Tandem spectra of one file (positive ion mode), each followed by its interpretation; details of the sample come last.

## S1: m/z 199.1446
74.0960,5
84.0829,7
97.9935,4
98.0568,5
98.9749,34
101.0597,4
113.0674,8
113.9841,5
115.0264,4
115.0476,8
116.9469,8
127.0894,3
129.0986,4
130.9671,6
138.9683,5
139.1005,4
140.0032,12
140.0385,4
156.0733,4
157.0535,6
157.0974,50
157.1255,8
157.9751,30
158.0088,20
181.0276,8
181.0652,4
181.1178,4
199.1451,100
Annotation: Ion formula probably C10H19N2O2+. A better scan would help confirm this. RT 1076 s.

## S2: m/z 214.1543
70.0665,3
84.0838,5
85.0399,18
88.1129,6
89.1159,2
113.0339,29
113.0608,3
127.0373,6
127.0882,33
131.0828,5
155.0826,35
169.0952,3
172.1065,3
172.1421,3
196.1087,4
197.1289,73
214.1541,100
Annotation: Ion formula probably C10H20N3O2+. Confidence 0.74. RT 1076 s.
Assigned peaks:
85.0399: C3H5N2O+ (C7H15NO lost)
88.1129: C5H14N+ (C5H6N2O2 lost)
113.0339: C4H5N2O2+ (C6H15N lost)
155.0826: C7H11N2O2+ (C3H9N lost)
197.1289: C10H17N2O2+ (NH3 lost)
214.1541: C10H20N3O2+ (precursor)

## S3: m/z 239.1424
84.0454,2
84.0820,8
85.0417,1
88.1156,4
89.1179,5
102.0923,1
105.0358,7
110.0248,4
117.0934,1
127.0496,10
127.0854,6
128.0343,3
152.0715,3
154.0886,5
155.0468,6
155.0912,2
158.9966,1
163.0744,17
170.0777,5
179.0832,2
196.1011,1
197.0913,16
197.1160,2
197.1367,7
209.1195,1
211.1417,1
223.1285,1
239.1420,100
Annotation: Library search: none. No formula scored well. Fragments with one fitting formula: 102.0923 C5H12NO+. RT 1077 s.

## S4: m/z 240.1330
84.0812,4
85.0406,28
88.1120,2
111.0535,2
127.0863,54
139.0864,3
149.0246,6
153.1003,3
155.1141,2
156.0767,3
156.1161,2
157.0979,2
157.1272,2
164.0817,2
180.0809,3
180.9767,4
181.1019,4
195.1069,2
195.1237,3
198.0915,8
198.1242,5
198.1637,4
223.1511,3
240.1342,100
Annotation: Ion formula probably C11H18N3O3+. Confidence 0.59. RT 1077 s.
Assigned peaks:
84.0812: C5H10N+ (C6H8N2O3 lost)
85.0406: C3H5N2O+ (C8H13NO2 lost)
127.0863: C6H11N2O+ (C5H7NO2 lost)
139.0864: C7H11N2O+ (C4H7NO2 lost)
156.0767: C6H10N3O2+ (C5H8O lost)
164.0817: C8H10N3O+ (C3H8O2 lost)
198.1242: C9H16N3O2+ (C2H2O lost)
240.1342: C11H18N3O3+ (precursor)

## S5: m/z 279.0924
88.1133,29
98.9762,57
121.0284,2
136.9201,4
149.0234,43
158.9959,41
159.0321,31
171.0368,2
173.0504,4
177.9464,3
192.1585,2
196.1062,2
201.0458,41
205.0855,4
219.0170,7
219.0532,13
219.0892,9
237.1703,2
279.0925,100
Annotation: Ion formula C18H16OP+; adduct and structure open. Much of the strong signal is not assigned to this ion. RT 1078 s.

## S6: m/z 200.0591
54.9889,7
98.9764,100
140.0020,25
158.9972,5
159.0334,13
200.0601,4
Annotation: Likely calcium adduct ion: CaC7H14NO3+. Confidence 0.58. RT 1081 s.

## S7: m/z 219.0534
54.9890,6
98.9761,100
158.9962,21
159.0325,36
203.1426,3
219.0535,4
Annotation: Reads as metal adduct ion. Confidence 0.60. RT 1083 s.

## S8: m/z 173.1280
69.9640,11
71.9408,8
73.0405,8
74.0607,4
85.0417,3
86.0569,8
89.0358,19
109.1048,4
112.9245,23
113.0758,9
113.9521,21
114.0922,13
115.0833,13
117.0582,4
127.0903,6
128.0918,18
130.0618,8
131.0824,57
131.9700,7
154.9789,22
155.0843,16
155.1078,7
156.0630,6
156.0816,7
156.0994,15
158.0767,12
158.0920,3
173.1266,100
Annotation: Ion C8H17N2O2+, likely [M+H]+ of C8H16N2O2; structure open. RT 1086 s.

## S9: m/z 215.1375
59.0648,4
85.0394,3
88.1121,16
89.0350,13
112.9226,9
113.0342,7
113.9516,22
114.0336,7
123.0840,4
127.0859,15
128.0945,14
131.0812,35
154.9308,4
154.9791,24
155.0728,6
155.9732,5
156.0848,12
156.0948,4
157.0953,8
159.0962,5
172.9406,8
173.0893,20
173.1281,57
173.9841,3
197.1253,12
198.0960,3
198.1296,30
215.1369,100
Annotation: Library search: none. No formula scored well. Losses from the precursor: C2H2O to 173.1281. Fragments with one fitting formula: 131.0812 C5H11N2O2+, 113.0342 C4H5N2O2+, 88.1121 C5H14N+, 85.0394 C3H5N2O+. RT 1089 s.

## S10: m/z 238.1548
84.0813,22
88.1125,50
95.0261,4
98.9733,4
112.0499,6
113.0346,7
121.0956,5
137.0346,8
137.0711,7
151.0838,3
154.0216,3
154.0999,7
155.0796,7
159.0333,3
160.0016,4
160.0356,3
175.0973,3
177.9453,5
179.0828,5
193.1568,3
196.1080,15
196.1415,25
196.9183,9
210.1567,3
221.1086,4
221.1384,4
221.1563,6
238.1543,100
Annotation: Ion formula probably C12H20N3O2+. Another ion of the same compound would help confirm this. Confidence 0.71. RT 1089 s.
Assigned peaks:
84.0813: C5H10N+ (C7H10N2O2 lost)
88.1125: C5H14N+ (C7H6N2O2 lost)
112.0499: C4H6N3O+ (C8H14O lost)
113.0346: C4H5N2O2+ (C8H15N lost)
137.0346: C6H5N2O2+ (C6H15N lost)
137.0711: C7H9N2O+ (C5H11NO lost)
179.0828: C9H11N2O2+ (C3H9N lost)
196.1080: C9H14N3O2+ (C3H6 lost)
238.1543: C12H20N3O2+ (precursor)

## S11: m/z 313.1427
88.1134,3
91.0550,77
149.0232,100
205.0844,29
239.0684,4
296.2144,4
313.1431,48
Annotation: [M+H]+ of C19H20O4; a weak lead is Benzyl butyl phthalate, CCCCOC(=O)c1ccccc1C(=O)OCc1ccccc1 or something close to it. This spectrum alone may not be enough to confirm it. Confidence 0.53. RT 1090 s.
Possible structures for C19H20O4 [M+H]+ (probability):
0.53 Benzyl butyl phthalate, CCCCOC(=O)c1ccccc1C(=O)OCc1ccccc1
0.47 something else
Assigned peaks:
91.0550: C7H7+
149.0232: C8H5O3+ (C11H16O lost)
313.1431: C19H21O4+ (precursor)

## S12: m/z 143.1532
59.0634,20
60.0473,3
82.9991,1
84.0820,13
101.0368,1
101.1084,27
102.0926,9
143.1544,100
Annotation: Ion formula probably C8H19N2+. This spectrum alone may not be enough to confirm it. RT 1092 s.

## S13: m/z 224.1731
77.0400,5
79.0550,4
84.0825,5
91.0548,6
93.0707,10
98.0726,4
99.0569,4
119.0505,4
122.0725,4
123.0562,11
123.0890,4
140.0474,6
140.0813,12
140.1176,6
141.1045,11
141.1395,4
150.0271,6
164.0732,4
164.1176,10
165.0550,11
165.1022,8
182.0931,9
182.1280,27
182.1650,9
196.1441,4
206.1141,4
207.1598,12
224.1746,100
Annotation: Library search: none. No formula scored well. Fragments with one fitting formula: 164.1176 C9H14N3+, 141.1395 C8H17N2+. RT 1093 s.

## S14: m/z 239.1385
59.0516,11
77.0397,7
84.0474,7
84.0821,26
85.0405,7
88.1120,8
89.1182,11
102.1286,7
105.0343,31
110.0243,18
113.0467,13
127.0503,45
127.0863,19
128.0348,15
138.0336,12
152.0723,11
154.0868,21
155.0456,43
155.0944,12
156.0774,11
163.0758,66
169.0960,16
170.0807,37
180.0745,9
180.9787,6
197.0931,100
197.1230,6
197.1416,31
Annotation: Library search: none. Ranked ion formulas (unconfirmed): C12H19N2O3+, score 0.47. Losses from the precursor: C3H6 to 197.0931. Fragments with one fitting formula: 154.0868 C8H12NO2+, 128.0348 C5H6NO3+, 127.0503 C5H7N2O2+, 110.0243 C5H4NO2+, 102.1286 C6H16N+, 88.1120 C5H14N+, 85.0405 C3H5N2O+. RT 1094 s.

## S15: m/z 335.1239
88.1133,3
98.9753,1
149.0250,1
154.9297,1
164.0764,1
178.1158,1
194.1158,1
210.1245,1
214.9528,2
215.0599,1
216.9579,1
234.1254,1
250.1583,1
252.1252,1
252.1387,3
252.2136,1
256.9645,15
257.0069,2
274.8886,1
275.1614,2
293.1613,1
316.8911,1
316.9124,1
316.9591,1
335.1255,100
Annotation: Ion formula probably C19H20NaO4+. Another ion of the same compound would help confirm this. RT 1095 s.

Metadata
Organism or sample type: Homo sapiens
This injection: clinical group: scleroderma, low risk of PAH; method: reversed-phase LC-MS, positive mode, QTOF; material: plasma; treatment: peak exercise
Study: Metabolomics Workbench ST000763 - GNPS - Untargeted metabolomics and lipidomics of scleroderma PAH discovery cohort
